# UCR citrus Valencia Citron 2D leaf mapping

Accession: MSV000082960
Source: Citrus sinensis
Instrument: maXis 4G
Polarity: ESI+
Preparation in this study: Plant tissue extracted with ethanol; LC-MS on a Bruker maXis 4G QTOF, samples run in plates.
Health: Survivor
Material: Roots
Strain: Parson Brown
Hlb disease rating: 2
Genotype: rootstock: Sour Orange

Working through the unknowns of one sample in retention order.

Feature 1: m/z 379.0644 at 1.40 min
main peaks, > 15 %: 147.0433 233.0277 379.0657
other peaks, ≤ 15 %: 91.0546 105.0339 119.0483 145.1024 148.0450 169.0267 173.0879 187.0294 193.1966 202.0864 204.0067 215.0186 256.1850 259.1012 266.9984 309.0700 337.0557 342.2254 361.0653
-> Likely formula C15H16O10 ([M+Na]+, ion C15H16NaO10+). A better scan would help confirm this. Estimated probability 0.79.
Candidates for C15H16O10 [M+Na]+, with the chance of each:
- Coumaroyl + C6H9O8, O=C(C=Cc1ccc(O)cc1)OC(C(=O)O)C(O)C(O)C(O)C(=O)O: 17%
- none of these: 83%
Annotated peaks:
- 91.0546 C7H7+
- 105.0339 C7H5O+
- 119.0483 C8H7O+
- 147.0433 C9H7O2+
- 169.0267 C9H6NaO2+
- 215.0186 C8H7O7+ loss of C7H9NaO3
- 233.0277 C6H10NaO8+ loss of C9H6O2
- 337.0557 C15H13O9+ loss of H3NaO
- 379.0657 C15H16NaO10+ (precursor)

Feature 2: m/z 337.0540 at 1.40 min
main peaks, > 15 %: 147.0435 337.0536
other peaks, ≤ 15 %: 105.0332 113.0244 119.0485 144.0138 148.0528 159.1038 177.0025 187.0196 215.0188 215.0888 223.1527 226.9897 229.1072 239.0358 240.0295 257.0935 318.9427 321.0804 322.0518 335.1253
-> Tentative composition C13H14NaO9+. Possibly formed in the source. Estimated probability 0.78.
Annotated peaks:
- 105.0332 C7H5O+
- 113.0244 C5H5O3+
- 119.0485 C8H7O+
- 147.0435 C9H7O2+ loss of C4H7NaO7
- 177.0025 C5H5O7+ loss of C8H9NaO2
- 215.0188 C8H7O7+ loss of C5H7NaO2
- 337.0536 C13H14NaO9+ (precursor)

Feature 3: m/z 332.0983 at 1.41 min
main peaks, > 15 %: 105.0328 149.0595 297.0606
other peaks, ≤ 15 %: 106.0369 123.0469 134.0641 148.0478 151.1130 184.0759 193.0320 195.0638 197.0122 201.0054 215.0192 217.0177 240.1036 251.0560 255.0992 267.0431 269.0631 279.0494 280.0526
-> Likely formula C13H14O9 ([M+NH4]+, ion C13H18NO9+). A better scan would help confirm this. Estimated probability 0.88.
Candidates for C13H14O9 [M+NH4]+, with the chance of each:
- 2-benzoyloxy-3,4,5-trihydroxyhexanedioic acid, O=C(OC(C(=O)O)C(O)C(O)C(O)C(=O)O)c1ccccc1: 45%
- none of these: 55%
Annotated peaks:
- 105.0328 C7H5O+
- 149.0595 C9H9O2+ loss of C4H9NO7
- 251.0560 C12H11O6+ loss of CH7NO3
- 279.0494 C13H11O7+ loss of 2 H2O + NH3
- 297.0606 C13H13O8+ loss of H2O + NH3

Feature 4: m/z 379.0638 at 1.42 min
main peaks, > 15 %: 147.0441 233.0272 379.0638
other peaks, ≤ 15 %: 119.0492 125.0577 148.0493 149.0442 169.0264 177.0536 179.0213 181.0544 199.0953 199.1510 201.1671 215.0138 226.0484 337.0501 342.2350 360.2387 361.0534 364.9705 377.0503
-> Likely formula C15H16O10 ([M+Na]+, ion C15H16NaO10+). Estimated probability 0.85.
Candidates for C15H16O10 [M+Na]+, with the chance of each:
- Coumaroyl + C6H9O8, O=C(C=Cc1ccc(O)cc1)OC(C(=O)O)C(O)C(O)C(O)C(=O)O: 21%
- none of these: 79%
Annotated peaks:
- 119.0492 C8H7O+
- 125.0577 C5H10NaO2+
- 147.0441 C9H7O2+
- 149.0442 C5H9O5+
- 169.0264 C9H6NaO2+
- 233.0272 C6H10NaO8+ loss of C9H6O2
- 361.0534 C15H14NaO9+ loss of H2O
- 379.0638 C15H16NaO10+ (precursor)

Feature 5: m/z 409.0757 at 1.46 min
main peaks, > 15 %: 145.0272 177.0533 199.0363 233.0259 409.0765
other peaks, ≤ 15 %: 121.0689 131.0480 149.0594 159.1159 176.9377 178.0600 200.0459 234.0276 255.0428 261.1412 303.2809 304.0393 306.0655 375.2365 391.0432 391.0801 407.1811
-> Composition C16H18NaO11+; not identified further. A better scan would help confirm this.

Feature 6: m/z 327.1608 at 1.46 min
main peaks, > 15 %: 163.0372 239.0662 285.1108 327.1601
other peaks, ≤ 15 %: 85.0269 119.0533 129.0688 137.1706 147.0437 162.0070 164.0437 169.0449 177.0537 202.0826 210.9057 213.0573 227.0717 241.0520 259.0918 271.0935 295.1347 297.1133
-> Tentative composition C20H23O4+. A better scan would help confirm this. Much of the strong signal is not assigned to this ion.

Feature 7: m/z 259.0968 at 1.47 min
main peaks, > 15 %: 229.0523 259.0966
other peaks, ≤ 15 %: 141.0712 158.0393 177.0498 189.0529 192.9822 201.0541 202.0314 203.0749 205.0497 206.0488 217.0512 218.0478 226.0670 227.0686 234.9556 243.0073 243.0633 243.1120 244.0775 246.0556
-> Composition C15H15O4+; not identified further.

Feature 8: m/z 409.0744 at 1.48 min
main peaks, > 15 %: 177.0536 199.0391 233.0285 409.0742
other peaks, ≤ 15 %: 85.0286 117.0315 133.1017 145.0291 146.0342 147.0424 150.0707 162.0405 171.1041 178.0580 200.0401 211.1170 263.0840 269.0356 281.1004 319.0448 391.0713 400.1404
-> Composition C16H18NaO11+; not identified further. Class: Organooxygen compounds. Estimated probability 0.98.
Annotated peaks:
- 85.0286 C4H5O2+
- 117.0315 C6H6NaO+
- 133.1017 C10H13+
- 145.0291 C9H5O2+
- 147.0424 C7H8NaO2+
- 199.0391 C12H7O3+
- 233.0285 C8H9O8+ loss of C8H9NaO3
- 319.0448 C15H11O8+ loss of CH7NaO3
- 409.0742 C16H18NaO11+ (precursor)

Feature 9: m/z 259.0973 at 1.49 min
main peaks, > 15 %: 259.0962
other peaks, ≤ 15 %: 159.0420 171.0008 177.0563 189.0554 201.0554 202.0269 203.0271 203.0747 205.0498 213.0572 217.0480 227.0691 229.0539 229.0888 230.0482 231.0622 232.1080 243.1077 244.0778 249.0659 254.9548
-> Composition C15H15O4+; not identified further.

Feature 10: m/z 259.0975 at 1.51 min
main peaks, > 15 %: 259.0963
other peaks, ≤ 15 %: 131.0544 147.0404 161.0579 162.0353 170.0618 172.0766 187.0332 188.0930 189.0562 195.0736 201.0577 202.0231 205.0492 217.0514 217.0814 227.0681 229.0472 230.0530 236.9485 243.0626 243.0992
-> Tentative composition C15H15O4+.

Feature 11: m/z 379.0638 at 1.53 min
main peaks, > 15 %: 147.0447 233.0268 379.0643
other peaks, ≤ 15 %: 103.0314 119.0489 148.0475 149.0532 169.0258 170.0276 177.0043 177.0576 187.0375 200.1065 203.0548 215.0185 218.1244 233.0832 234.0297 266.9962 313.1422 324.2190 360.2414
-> [M+Na]+ of C15H16O10; best candidate, uncertain: Coumaroyl + C6H9O8, O=C(C=Cc1ccc(O)cc1)OC(C(=O)O)C(O)C(O)C(O)C(=O)O. Estimated probability 0.64.
Candidates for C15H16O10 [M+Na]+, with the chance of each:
- Coumaroyl + C6H9O8, O=C(C=Cc1ccc(O)cc1)OC(C(=O)O)C(O)C(O)C(O)C(=O)O: 64%
- none of these: 36%
Annotated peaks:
- 119.0489 C8H7O+
- 147.0447 C9H7O2+
- 169.0258 C9H6NaO2+
- 187.0375 C9H8NaO3+ loss of C6H8O7
- 215.0185 C8H7O7+ loss of C7H9NaO3
- 233.0268 C6H10NaO8+ loss of C9H6O2
- 379.0643 C15H16NaO10+ (precursor)

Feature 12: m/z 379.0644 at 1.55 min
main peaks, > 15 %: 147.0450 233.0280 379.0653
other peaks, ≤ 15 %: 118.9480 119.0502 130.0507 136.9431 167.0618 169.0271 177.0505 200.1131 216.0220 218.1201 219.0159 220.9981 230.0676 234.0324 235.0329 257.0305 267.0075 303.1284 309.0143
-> [M+Na]+ of C15H16O10; a weak lead is Coumaroyl + C6H9O8, O=C(C=Cc1ccc(O)cc1)OC(C(=O)O)C(O)C(O)C(O)C(=O)O or something close to it. A better scan would help confirm this. Estimated probability 0.54.
Candidates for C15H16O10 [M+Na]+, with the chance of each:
- Coumaroyl + C6H9O8, O=C(C=Cc1ccc(O)cc1)OC(C(=O)O)C(O)C(O)C(O)C(=O)O: 22%
- none of these: 78%
Annotated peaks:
- 119.0502 C8H7O+
- 147.0450 C9H7O2+
- 169.0271 C9H6NaO2+
- 233.0280 C6H10NaO8+ loss of C9H6O2
- 379.0653 C15H16NaO10+ (precursor)

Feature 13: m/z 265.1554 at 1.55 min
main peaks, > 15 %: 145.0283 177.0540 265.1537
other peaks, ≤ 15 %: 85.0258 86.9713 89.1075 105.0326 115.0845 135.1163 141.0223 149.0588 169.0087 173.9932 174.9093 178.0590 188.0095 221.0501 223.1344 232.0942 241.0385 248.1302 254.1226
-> [M+H]+ of C14H20N2O3; best candidate, uncertain: Feruloylputrescine, COc1cc(C=CC(=O)NCCCCN)ccc1O. A better scan would help confirm this. Estimated probability 0.56.
Candidates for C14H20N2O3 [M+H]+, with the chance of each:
- Feruloylputrescine, COc1cc(C=CC(=O)NCCCCN)ccc1O: 56%
- COc1ccc(C=CC(=O)NCCCCN)cc1O: 10%
- none of these: 34%
Annotated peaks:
- 145.0283 C9H5O2+ loss of C5H16N2O
- 177.0540 C10H9O3+ loss of C4H12N2
- 265.1537 C14H21N2O3+ (precursor)

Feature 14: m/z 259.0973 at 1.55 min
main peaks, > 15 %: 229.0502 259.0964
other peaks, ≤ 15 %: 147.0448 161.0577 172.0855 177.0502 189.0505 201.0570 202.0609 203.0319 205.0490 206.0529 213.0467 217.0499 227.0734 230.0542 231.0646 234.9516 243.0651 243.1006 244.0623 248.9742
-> Composition C15H15O4+; not identified further.

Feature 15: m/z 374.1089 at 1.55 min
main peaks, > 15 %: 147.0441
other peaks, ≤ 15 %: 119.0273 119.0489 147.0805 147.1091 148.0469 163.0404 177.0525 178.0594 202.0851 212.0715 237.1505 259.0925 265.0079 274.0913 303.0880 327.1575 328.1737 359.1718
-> Tentative composition C15H20NO10+. Estimated probability 0.63.
Annotated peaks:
- 119.0489 C8H7O+
- 147.0441 C9H7O2+
